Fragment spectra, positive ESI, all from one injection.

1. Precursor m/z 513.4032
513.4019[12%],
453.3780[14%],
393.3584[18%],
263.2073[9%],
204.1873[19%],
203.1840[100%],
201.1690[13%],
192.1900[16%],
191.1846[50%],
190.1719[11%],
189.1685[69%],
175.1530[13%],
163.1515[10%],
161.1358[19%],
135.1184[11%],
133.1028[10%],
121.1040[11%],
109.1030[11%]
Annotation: Losses from the precursor: C2H4O2 to 453.3780. Low-mass fragments fit 135.1184 C10H15+. No confident formula. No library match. Observed at 534 s.

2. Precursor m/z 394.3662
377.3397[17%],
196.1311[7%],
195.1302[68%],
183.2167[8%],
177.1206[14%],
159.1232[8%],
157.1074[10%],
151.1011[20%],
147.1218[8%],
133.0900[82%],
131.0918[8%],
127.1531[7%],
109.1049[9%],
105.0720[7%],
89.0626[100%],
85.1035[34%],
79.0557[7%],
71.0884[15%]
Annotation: Losses from the precursor: NH3 to 377.3397. Low-mass fragments fit 79.0557 C6H7+. No confident formula. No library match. Observed at 454 s.

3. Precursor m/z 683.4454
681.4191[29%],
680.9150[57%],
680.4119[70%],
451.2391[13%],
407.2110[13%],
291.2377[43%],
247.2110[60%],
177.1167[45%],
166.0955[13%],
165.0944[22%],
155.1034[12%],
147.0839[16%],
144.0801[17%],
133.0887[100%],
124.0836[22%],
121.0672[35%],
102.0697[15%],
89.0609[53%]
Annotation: Low-mass fragments fit 89.0609 C4H9O2+. Often a marker: 89.0609 (polyethylene glycol unit); isomers are possible. No confident formula. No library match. Observed at 417 s.

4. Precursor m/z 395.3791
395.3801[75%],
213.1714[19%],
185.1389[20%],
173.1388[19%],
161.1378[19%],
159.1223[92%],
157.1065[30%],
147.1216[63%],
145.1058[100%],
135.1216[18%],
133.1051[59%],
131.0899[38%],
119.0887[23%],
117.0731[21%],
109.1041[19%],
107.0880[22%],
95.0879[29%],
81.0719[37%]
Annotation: No confident formula. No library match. Observed at 467 s.

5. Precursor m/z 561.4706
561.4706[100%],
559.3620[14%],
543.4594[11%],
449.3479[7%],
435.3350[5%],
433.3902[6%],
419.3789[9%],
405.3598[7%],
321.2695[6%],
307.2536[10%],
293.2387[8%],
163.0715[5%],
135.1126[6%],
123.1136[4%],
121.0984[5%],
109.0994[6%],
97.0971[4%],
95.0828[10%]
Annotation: Losses from the precursor: H2O to 543.4594. No confident formula. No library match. Observed at 410 s.

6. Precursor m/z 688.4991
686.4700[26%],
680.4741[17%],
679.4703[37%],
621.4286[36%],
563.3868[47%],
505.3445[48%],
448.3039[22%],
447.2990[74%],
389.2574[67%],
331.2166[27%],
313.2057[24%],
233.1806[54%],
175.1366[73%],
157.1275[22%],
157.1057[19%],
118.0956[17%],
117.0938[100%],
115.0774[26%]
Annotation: No confident formula. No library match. Observed at 541 s.

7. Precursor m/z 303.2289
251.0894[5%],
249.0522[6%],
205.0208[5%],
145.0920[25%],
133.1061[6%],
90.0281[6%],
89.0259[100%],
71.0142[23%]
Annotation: Low-mass fragments fit 71.0142 C3H3O2+. Tentative formulas, best first: C15H31N2O4+ (score 0.19, explains 47%). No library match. Observed at 450 s.

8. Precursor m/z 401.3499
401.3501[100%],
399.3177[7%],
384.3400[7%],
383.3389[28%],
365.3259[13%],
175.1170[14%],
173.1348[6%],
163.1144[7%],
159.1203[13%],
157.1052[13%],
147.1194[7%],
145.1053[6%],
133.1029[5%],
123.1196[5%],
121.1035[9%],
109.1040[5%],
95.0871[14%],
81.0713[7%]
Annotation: Losses from the precursor: H2O to 383.3389, 2 H2O to 365.3259. Low-mass fragments fit 95.0871 C7H11+, 81.0713 C6H9+. No confident formula. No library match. Observed at 536 s.

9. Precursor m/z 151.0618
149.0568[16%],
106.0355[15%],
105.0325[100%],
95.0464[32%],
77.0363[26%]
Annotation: C6H7N4O+; most likely C6H6N4O as [M+H]+. No structure assigned. This scan alone may not settle the call. Observed at 363 s.

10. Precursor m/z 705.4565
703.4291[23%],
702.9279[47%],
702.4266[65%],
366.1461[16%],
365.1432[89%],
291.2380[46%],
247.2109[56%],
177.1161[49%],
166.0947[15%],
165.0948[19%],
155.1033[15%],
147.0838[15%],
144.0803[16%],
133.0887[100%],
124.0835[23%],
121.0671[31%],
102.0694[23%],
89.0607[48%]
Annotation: Low-mass fragments fit 89.0607 C4H9O2+. Often a marker: 89.0607 (polyethylene glycol unit); isomers are possible. No confident formula. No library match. Observed at 417 s.

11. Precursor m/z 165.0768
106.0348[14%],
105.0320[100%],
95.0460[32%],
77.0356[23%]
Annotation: Tentative formulas, best first: C7H9N4O+ (score 0.16, explains 54%). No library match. Observed at 407 s.

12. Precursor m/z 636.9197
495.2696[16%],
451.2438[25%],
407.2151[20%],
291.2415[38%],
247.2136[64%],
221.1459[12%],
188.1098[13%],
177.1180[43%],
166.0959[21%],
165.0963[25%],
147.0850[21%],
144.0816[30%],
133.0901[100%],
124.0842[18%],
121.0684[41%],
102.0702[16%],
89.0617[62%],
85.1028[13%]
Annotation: Low-mass fragments fit 85.1028 C6H13+. No confident formula. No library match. Observed at 420 s.

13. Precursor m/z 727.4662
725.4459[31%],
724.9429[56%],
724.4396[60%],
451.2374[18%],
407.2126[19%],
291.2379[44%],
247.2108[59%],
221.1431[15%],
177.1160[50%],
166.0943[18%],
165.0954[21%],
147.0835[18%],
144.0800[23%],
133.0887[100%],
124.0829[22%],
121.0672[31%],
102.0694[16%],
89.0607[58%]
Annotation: Low-mass fragments fit 89.0607 C4H9O2+. Often a marker: 89.0607 (polyethylene glycol unit); isomers are possible. No confident formula. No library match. Observed at 416 s.

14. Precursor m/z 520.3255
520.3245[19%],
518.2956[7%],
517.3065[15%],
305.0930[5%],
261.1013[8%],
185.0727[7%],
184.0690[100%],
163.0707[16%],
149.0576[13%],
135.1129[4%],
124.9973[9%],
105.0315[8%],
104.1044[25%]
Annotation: Best ion formula, uncertain: C24H50NNaO7P+. What was isolated is the M+2 isotope of that ion. Observed at 381 s.

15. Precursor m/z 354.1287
164.0728[5%],
163.0712[32%] C8H12NaO2+ (loss of C10H9NO3),
106.0345[9%],
105.0306[100%] C5H6NaO+,
95.0458[4%] C4H8NaO+
Annotation: Best ion formula, uncertain: C18H21NNaO5+. This ion alone may not settle the call. Observed at 409 s.

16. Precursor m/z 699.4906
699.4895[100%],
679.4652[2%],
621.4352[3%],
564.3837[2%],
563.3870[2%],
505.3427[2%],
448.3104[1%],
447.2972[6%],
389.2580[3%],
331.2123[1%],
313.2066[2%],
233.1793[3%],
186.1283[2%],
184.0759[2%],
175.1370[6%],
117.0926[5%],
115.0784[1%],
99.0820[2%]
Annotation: Best ion formula, uncertain: C39H72O8P+. This ion alone may not settle the call. Observed at 541 s.

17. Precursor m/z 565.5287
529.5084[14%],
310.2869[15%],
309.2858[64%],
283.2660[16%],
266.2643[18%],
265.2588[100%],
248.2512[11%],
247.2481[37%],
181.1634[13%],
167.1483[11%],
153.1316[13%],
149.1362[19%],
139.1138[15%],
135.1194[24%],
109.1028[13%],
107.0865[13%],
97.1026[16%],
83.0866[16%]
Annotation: Losses from the precursor: 2 H2O to 529.5084. Low-mass fragments fit 109.1028 C8H13+, 107.0865 C8H11+, 97.1026 C7H13+, 83.0866 C6H11+. No confident formula. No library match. Observed at 514 s.

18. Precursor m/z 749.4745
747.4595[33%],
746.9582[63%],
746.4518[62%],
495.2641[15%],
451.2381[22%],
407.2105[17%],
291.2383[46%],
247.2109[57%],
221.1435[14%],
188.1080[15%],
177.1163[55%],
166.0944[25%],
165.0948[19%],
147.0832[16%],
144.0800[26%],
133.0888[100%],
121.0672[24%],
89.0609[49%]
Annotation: Low-mass fragments fit 89.0609 C4H9O2+. Often a marker: 89.0609 (polyethylene glycol unit); isomers are possible. No confident formula. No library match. Observed at 417 s.

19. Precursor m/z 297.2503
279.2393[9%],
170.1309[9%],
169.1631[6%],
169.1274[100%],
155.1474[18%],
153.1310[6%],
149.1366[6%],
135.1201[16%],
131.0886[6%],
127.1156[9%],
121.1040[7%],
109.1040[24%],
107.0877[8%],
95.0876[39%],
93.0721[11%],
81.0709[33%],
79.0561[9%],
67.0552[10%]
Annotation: Low-mass fragments fit 81.0709 C6H9+, 67.0552 C5H7+. No confident formula. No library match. Observed at 423 s.

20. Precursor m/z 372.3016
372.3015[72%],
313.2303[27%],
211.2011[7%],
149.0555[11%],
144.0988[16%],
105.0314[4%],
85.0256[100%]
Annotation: Losses from the precursor: C3H9N to 313.2303. Tentative formulas, best first: C23H38N3O+ (score 0.21, explains 53%). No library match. Observed at 385 s.

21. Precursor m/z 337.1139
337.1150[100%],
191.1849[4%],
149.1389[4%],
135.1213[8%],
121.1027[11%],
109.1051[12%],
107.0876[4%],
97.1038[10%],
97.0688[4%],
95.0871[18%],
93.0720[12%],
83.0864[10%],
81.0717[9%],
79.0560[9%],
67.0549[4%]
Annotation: Low-mass fragments fit 149.1389 C5H17N4O+, 121.1027 C9H13+, 95.0871 C7H11+, 83.0864 C6H11+, 81.0717 C6H9+, 79.0560 C6H7+, 67.0549 C5H7+. No confident formula. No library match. Observed at 483 s.

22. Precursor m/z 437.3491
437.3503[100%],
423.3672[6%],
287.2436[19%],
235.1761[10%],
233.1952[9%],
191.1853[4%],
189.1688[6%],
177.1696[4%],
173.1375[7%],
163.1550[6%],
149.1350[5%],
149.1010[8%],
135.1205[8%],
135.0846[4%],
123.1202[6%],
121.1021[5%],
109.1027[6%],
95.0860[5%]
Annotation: Low-mass fragments fit 163.1550 C6H19N4O+, 121.1021 C9H13+, 109.1027 C8H13+, 95.0860 C7H11+. No confident formula. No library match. Observed at 537 s.

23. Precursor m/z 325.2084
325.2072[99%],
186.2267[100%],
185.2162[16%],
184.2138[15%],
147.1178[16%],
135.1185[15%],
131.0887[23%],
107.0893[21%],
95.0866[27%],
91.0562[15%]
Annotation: Low-mass fragments fit 135.1185 C10H15+, 95.0866 C7H11+. No confident formula. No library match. Observed at 479 s.

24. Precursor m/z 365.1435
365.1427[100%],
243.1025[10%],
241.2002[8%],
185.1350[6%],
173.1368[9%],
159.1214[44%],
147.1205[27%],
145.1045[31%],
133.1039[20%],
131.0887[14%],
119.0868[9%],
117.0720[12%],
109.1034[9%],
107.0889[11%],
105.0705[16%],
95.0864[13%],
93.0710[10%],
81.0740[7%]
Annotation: Low-mass fragments fit 95.0864 C7H11+, 93.0710 C7H9+. Tentative formulas, best first: C19H25O5S+ (score 0.23, explains 83%). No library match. Observed at 527 s.

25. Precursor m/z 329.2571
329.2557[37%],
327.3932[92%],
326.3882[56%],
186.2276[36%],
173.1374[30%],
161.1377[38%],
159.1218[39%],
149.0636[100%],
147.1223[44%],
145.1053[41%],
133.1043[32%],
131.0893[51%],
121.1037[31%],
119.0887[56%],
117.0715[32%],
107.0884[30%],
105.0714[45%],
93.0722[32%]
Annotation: No confident formula. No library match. Observed at 477 s.

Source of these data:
Sample origin: Homo sapiens
MS platform: maXis
Preparation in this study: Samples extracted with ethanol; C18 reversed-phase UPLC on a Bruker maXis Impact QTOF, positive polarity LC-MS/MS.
Material: feces
Clinical group: healthy late preterm infant
Method: C18 RP-UPLC maXis Impact positive mode
MassIVE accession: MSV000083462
